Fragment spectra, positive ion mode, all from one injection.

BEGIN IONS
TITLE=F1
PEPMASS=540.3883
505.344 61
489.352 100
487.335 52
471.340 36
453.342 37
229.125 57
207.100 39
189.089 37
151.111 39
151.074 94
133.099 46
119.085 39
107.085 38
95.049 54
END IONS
The ion is C30H54NO7+. This scan alone may not settle the call. It comes off at 2.9 min.
Peaks: m/z 95.049 C6H7O+; m/z 107.085 C8H11+; m/z 119.085 C9H11+; m/z 151.074 C9H11O2+; m/z 151.111 C10H15O+; m/z 189.089 C12H13O2+; m/z 207.100 C12H15O3+; m/z 487.335 C30H47O5+

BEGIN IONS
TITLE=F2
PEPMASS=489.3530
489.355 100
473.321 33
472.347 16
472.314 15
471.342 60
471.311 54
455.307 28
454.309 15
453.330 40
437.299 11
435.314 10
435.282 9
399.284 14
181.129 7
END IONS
Tentative composition C30H49O5+. This scan alone may not settle the call. It comes off at 2.9 min.
Peaks: m/z 399.284 C26H39O3+; m/z 435.314 C26H43O5+; m/z 437.299 C29H41O3+; m/z 453.330 C30H45O3+; m/z 471.342 C30H47O4+; m/z 473.321 C29H45O5+; m/z 489.355 C30H49O5+ (precursor)

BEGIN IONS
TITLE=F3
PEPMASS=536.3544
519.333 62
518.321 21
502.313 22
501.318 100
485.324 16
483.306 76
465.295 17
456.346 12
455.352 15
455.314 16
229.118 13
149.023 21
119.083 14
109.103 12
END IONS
The ion is C30H50NO7+. This scan alone may not settle the call. It comes off at 2.9 min.
Peaks: m/z 109.103 C8H13+; m/z 119.083 C9H11+; m/z 149.023 C8H5O3+; m/z 455.314 C29H43O4+; m/z 456.346 C29H46NO3+; m/z 465.295 C30H41O4+; m/z 483.306 C30H43O5+; m/z 501.318 C30H45O6+; m/z 502.313 C29H44NO6+; m/z 519.333 C30H47O7+

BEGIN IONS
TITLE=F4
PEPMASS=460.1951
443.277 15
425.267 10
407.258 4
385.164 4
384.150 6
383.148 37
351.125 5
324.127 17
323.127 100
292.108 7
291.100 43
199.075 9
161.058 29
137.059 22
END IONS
[M+NH4]+ of C24H26O8; best candidate, uncertain: Dimeric coniferyl acetate, COc1cc(C2Oc3c(OC)cc(C=CCOC(C)=O)cc3C2COC(C)=O)ccc1O. It comes off at 2.9 min.
Peaks: m/z 137.059 C8H9O2+; m/z 161.058 C10H9O2+; m/z 199.075 C13H11O2+; m/z 323.127 C20H19O4+; m/z 351.125 C21H19O5+; m/z 383.148 C22H23O6+
Possible structures for C24H26O8 [M+NH4]+ (probability): 0.57 Dimeric coniferyl acetate, COc1cc(C2Oc3c(OC)cc(C=CCOC(C)=O)cc3C2COC(C)=O)ccc1O; 0.43 not listed

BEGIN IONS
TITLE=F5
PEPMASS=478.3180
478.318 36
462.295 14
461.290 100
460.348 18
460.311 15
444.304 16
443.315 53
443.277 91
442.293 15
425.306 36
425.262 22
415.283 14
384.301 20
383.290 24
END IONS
Tentative composition C27H44NO6+. It comes off at 2.9 min.
Peaks: m/z 383.290 C26H39O2+; m/z 415.283 C26H39O4+; m/z 442.293 C27H40NO4+; m/z 443.277 C27H39O5+; m/z 461.290 C27H41O6+; m/z 478.318 C27H44NO6+ (precursor)

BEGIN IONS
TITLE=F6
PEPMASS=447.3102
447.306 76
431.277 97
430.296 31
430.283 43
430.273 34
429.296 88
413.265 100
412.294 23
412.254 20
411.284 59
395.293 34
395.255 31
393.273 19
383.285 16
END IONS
Tentative composition C27H43O5+. Likely class: Steroids and steroid derivatives. It comes off at 3.0 min.
Peaks: m/z 395.255 C26H35O3+; m/z 411.284 C27H39O3+; m/z 413.265 C26H37O4+; m/z 429.296 C27H41O4+; m/z 431.277 C26H39O5+; m/z 447.306 C27H43O5+ (precursor)
Possible structures for C27H42O5 [M+H]+ (probability): 0.48 CC(CCC(=O)O)C1CCC2(C)C3C(=O)CC4C(C)(C)C(O)CCC4(C)C3C(=O)CC12C; 0.52 not listed

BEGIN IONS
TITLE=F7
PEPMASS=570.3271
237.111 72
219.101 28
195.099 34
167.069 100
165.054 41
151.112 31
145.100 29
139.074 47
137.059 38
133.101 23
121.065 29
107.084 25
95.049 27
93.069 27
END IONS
Tentative composition C29H48NO10+. It comes off at 3.0 min.
Peaks: m/z 93.069 C7H9+; m/z 95.049 C6H7O+; m/z 107.084 C8H11+; m/z 121.065 C8H9O+; m/z 137.059 C8H9O2+; m/z 139.074 C8H11O2+; m/z 145.100 C11H13+; m/z 151.112 C10H15O+; m/z 165.054 C9H9O3+; m/z 167.069 C9H11O3+; m/z 195.099 C11H15O3+; m/z 219.101 C13H15O3+; m/z 237.111 C13H17O4+

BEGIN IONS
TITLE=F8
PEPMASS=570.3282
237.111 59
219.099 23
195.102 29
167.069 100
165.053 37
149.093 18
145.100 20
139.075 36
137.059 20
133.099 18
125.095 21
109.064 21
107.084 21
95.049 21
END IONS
Tentative composition C29H48NO10+. It comes off at 3.0 min.
Peaks: m/z 95.049 C6H7O+; m/z 107.084 C8H11+; m/z 109.064 C7H9O+; m/z 125.095 C8H13O+; m/z 137.059 C8H9O2+; m/z 139.075 C8H11O2+; m/z 145.100 C11H13+; m/z 165.053 C9H9O3+; m/z 167.069 C9H11O3+; m/z 195.102 C11H15O3+; m/z 219.099 C13H15O3+; m/z 237.111 C13H17O4+

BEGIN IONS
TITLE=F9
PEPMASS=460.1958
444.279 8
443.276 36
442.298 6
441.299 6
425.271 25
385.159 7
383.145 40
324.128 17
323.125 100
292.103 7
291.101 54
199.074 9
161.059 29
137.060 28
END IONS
[M+NH4]+ of C24H26O8; best candidate, uncertain: Dimeric coniferyl acetate, COc1cc(C2Oc3c(OC)cc(C=CCOC(C)=O)cc3C2COC(C)=O)ccc1O. It comes off at 3.0 min.
Peaks: m/z 137.060 C8H9O2+; m/z 161.059 C10H9O2+; m/z 199.074 C13H11O2+; m/z 323.125 C20H19O4+; m/z 383.145 C22H23O6+
Possible structures for C24H26O8 [M+NH4]+ (probability): 0.55 Dimeric coniferyl acetate, COc1cc(C2Oc3c(OC)cc(C=CCOC(C)=O)cc3C2COC(C)=O)ccc1O; 0.45 not listed

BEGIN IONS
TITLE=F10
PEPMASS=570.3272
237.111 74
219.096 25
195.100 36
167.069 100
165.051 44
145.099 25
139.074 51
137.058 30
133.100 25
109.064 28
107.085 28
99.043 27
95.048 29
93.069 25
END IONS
Tentative composition C29H48NO10+. It comes off at 3.0 min.
Peaks: m/z 93.069 C7H9+; m/z 95.048 C6H7O+; m/z 99.043 C5H7O2+; m/z 107.085 C8H11+; m/z 109.064 C7H9O+; m/z 137.058 C8H9O2+; m/z 139.074 C8H11O2+; m/z 145.099 C11H13+; m/z 167.069 C9H11O3+; m/z 195.100 C11H15O3+; m/z 237.111 C13H17O4+

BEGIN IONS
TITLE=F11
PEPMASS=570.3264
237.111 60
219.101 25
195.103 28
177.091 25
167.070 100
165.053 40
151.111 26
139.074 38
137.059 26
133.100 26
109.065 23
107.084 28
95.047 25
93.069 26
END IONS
Tentative composition C29H48NO10+. It comes off at 3.0 min.
Peaks: m/z 93.069 C7H9+; m/z 95.047 C6H7O+; m/z 107.084 C8H11+; m/z 109.065 C7H9O+; m/z 137.059 C8H9O2+; m/z 139.074 C8H11O2+; m/z 151.111 C10H15O+; m/z 165.053 C9H9O3+; m/z 167.070 C9H11O3+; m/z 177.091 C11H13O2+; m/z 219.101 C13H15O3+; m/z 237.111 C13H17O4+

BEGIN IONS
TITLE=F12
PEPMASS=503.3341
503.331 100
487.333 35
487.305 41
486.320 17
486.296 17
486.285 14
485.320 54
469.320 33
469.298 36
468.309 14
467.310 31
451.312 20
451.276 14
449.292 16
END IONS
The ion is C30H47O6+. This scan alone may not settle the call. It comes off at 3.1 min.

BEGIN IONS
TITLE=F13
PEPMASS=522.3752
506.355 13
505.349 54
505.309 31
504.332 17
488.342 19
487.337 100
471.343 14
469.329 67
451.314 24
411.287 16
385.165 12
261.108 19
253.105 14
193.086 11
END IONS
Likely formula C30H48O6 ([M+NH4]+, ion C30H52NO6+). It comes off at 3.1 min.
Peaks: m/z 193.086 C11H13O3+; m/z 253.105 C13H17O5+; m/z 411.287 C27H39O3+; m/z 469.329 C30H45O4+; m/z 487.337 C30H47O5+; m/z 505.349 C30H49O6+

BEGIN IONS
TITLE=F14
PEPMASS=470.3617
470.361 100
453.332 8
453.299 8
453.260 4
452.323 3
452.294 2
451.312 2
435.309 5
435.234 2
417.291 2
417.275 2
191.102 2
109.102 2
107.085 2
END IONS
Tentative composition C30H48NO3+. It comes off at 3.1 min.

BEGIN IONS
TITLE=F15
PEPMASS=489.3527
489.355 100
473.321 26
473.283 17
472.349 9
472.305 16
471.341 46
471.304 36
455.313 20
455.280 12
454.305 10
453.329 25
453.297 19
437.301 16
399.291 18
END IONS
Tentative composition C30H49O5+. This scan alone may not settle the call. It comes off at 3.1 min.
Peaks: m/z 399.291 C26H39O3+; m/z 437.301 C29H41O3+; m/z 455.313 C29H43O4+; m/z 471.341 C30H47O4+; m/z 473.321 C29H45O5+; m/z 489.355 C30H49O5+ (precursor)

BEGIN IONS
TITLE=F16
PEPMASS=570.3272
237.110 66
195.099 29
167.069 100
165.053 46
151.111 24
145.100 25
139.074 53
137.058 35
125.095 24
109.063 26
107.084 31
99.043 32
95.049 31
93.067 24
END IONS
Tentative composition C29H48NO10+. It comes off at 3.1 min.
Peaks: m/z 95.049 C6H7O+; m/z 99.043 C5H7O2+; m/z 107.084 C8H11+; m/z 109.063 C7H9O+; m/z 125.095 C8H13O+; m/z 137.058 C8H9O2+; m/z 139.074 C8H11O2+; m/z 145.100 C11H13+; m/z 151.111 C10H15O+; m/z 165.053 C9H9O3+; m/z 167.069 C9H11O3+; m/z 237.110 C13H17O4+

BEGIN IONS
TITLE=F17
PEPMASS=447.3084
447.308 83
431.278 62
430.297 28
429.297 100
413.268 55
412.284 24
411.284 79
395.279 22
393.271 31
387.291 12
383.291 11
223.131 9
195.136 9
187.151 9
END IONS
Tentative composition C27H43O5+. It comes off at 3.1 min.
Peaks: m/z 195.136 C12H19O2+; m/z 223.131 C13H19O3+; m/z 383.291 C26H39O2+; m/z 387.291 C25H39O3+; m/z 395.279 C23H39O5+; m/z 411.284 C27H39O3+; m/z 413.268 C26H37O4+; m/z 429.297 C27H41O4+; m/z 431.278 C26H39O5+; m/z 447.308 C27H43O5+ (precursor)

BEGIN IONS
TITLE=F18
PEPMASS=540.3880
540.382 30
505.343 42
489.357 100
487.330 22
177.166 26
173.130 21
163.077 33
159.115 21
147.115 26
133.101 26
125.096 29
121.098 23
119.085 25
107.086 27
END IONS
Likely formula C30H50O7 ([M+NH4]+, ion C30H54NO7+). This scan alone may not settle the call. It comes off at 3.1 min.
Peaks: m/z 107.086 C8H11+; m/z 119.085 C9H11+; m/z 125.096 C8H13O+; m/z 147.115 C11H15+; m/z 159.115 C12H15+; m/z 163.077 C10H11O2+; m/z 540.382 C30H54NO7+ (precursor)

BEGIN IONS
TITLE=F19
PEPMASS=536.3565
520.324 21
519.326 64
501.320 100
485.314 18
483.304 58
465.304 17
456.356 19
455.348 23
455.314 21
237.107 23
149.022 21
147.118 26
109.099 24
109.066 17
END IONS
Tentative composition C30H50NO7+. It comes off at 3.1 min.
Peaks: m/z 109.066 C7H9O+; m/z 109.099 C8H13+; m/z 147.118 C11H15+; m/z 149.022 C8H5O3+; m/z 455.314 C29H43O4+; m/z 465.304 C30H41O4+; m/z 483.304 C30H43O5+; m/z 501.320 C30H45O6+; m/z 519.326 C30H47O7+; m/z 520.324 C29H46NO7+

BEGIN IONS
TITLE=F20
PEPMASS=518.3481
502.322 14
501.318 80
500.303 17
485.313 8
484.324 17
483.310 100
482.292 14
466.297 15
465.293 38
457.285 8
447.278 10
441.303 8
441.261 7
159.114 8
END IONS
Tentative composition C30H48NO6+. It comes off at 3.2 min.
Peaks: m/z 441.261 C27H37O5+; m/z 441.303 C28H41O4+; m/z 447.278 C26H39O6+; m/z 465.293 C30H41O4+; m/z 483.310 C30H43O5+; m/z 501.318 C30H45O6+

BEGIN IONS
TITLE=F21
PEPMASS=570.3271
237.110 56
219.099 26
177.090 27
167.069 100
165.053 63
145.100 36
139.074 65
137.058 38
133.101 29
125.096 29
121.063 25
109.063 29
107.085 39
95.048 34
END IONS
Tentative composition C29H48NO10+. It comes off at 3.2 min.
Peaks: m/z 95.048 C6H7O+; m/z 107.085 C8H11+; m/z 109.063 C7H9O+; m/z 121.063 C8H9O+; m/z 125.096 C8H13O+; m/z 137.058 C8H9O2+; m/z 139.074 C8H11O2+; m/z 145.100 C11H13+; m/z 165.053 C9H9O3+; m/z 167.069 C9H11O3+; m/z 177.090 C11H13O2+; m/z 219.099 C13H15O3+; m/z 237.110 C13H17O4+

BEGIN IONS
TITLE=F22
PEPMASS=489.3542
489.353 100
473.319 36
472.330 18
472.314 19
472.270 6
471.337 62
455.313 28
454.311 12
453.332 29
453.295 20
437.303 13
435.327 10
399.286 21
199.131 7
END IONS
Tentative composition C30H49O5+. This scan alone may not settle the call. It comes off at 3.2 min.

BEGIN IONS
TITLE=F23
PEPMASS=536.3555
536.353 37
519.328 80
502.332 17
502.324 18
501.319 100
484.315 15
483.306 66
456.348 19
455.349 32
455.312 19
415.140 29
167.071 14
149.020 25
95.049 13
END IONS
Likely formula C30H46O7 ([M+NH4]+, ion C30H50NO7+). This scan alone may not settle the call. It comes off at 3.2 min.
Peaks: m/z 95.049 C6H7O+; m/z 167.071 C9H11O3+; m/z 455.312 C29H43O4+; m/z 456.348 C29H46NO3+; m/z 483.306 C30H43O5+; m/z 501.319 C30H45O6+; m/z 519.328 C30H47O7+; m/z 536.353 C30H50NO7+ (precursor)

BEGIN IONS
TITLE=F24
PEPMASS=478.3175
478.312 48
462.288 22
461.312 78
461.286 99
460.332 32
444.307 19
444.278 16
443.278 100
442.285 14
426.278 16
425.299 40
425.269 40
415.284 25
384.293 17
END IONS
Tentative composition C27H44NO6+. It comes off at 3.2 min.
Peaks: m/z 384.293 C25H38NO2+; m/z 415.284 C26H39O4+; m/z 425.269 C27H37O4+; m/z 443.278 C27H39O5+; m/z 444.278 C26H38NO5+; m/z 461.286 C27H41O6+; m/z 478.312 C27H44NO6+ (precursor)

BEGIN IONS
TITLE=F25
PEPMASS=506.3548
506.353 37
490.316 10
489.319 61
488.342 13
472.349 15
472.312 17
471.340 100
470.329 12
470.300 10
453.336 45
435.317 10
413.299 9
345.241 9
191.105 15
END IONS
Mass differences fit H2O to 488.342, 2 H2O to 470.329. It comes off at 3.2 min.

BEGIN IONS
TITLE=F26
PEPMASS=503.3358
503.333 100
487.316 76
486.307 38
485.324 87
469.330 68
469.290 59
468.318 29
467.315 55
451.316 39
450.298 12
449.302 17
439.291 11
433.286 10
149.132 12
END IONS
Tentative composition C30H47O6+. It comes off at 3.3 min.
Peaks: m/z 449.302 C30H41O3+; m/z 467.315 C30H43O4+; m/z 469.290 C29H41O5+; m/z 485.324 C30H45O5+; m/z 503.333 C30H47O6+ (precursor)

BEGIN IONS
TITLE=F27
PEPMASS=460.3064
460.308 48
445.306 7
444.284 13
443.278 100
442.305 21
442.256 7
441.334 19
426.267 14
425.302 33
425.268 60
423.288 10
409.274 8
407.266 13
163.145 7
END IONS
Tentative composition C27H42NO5+. It comes off at 3.3 min.
Peaks: m/z 425.268 C27H37O4+; m/z 426.267 C26H36NO4+; m/z 443.278 C27H39O5+; m/z 460.308 C27H42NO5+ (precursor)

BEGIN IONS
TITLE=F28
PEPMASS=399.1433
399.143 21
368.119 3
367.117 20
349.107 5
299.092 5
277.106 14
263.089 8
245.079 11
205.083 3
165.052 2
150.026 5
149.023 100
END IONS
Likely formula C22H22O7 ([M+H]+, ion C22H23O7+). It comes off at 3.3 min.
Peaks: m/z 149.023 C8H5O3+; m/z 245.079 C14H13O4+; m/z 263.089 C14H15O5+; m/z 277.106 C15H17O5+; m/z 299.092 C17H15O5+; m/z 349.107 C21H17O5+; m/z 367.117 C21H19O6+; m/z 399.143 C22H23O7+ (precursor)

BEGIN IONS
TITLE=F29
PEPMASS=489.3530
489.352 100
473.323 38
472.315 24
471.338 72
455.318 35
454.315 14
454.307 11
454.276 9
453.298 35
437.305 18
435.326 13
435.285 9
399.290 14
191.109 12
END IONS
The ion is C30H49O5+. This scan alone may not settle the call. It comes off at 3.4 min.

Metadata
Source: Euphorbia platyclada
MS platform: Maxis II q-TOF
Preparation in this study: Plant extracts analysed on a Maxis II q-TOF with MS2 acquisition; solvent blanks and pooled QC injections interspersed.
Data set: Various plant parts
